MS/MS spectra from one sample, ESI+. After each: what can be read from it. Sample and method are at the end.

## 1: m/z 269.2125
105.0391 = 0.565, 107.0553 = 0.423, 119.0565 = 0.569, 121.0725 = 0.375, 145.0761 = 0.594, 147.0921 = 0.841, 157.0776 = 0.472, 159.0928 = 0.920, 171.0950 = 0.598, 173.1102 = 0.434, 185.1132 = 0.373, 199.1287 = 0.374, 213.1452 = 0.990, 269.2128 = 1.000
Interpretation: No annotation. RT 427 s.

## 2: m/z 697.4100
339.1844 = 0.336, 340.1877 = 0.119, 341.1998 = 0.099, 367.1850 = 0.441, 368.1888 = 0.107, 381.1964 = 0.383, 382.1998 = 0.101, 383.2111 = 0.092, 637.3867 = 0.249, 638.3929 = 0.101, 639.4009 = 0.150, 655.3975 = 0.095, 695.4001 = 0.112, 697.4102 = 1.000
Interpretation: Losses from the precursor: C2H2O to 655.3975, C2H4O2 to 637.3867. RT 427 s.

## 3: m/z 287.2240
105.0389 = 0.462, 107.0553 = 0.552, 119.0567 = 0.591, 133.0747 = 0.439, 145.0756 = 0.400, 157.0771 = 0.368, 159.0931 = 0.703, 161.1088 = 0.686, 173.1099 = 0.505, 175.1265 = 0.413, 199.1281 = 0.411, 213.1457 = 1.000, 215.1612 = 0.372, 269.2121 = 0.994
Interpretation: Losses from the precursor: H2O to 269.2121. Small ions: 145.0756 C9H9N2+. RT 427 s.

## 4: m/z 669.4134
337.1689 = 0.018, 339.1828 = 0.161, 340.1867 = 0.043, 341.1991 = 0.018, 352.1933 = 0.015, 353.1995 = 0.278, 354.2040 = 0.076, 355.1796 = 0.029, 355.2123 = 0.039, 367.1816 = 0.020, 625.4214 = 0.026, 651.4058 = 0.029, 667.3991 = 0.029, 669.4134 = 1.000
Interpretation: No confident match or formula. RT 428 s.

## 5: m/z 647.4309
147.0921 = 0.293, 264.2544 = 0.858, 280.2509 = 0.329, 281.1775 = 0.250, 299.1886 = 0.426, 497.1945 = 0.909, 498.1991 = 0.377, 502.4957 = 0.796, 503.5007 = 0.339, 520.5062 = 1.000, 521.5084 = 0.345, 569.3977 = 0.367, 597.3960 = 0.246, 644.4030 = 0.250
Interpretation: Unassigned. RT 428 s.

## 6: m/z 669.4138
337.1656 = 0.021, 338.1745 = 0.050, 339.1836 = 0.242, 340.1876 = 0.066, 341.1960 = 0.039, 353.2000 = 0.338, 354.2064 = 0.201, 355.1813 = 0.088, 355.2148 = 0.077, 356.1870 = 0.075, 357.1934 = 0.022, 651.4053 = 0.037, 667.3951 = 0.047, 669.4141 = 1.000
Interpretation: Ranked ion formulas (unconfirmed): C38H57N2O8+ (score 0.32, explains 85%). RT 429 s.

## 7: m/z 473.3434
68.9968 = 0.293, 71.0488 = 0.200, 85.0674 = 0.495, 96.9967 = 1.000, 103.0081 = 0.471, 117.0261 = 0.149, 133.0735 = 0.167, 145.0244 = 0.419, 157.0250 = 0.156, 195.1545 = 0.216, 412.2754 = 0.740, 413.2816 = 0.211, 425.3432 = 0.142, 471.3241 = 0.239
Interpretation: Small ions: 71.0488 C4H7O+. RT 431 s.

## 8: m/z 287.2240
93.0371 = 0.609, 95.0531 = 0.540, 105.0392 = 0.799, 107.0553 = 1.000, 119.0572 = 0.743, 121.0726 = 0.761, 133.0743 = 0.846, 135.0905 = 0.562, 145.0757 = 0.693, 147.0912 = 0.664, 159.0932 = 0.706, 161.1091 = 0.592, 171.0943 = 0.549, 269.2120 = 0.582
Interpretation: Losses from the precursor: H2O to 269.2120. Small ions: 145.0757 C9H9N2+. RT 432 s.

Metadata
Species: Sarcophyton glaucum
Mass spectrometer: maXis
Preparation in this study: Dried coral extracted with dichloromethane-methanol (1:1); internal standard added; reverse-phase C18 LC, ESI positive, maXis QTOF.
Extract: dichloromethane-methanol (1:1)
Latitude and longitude as deposited: 7.27 N, 134.53 E
Method: C18 reverse phase, ESI positive, maXis
Genotype: clade F
Material: soft coral tissue, dried
Data set: Sarcophyton coral samples from Palau
Keywords: coral
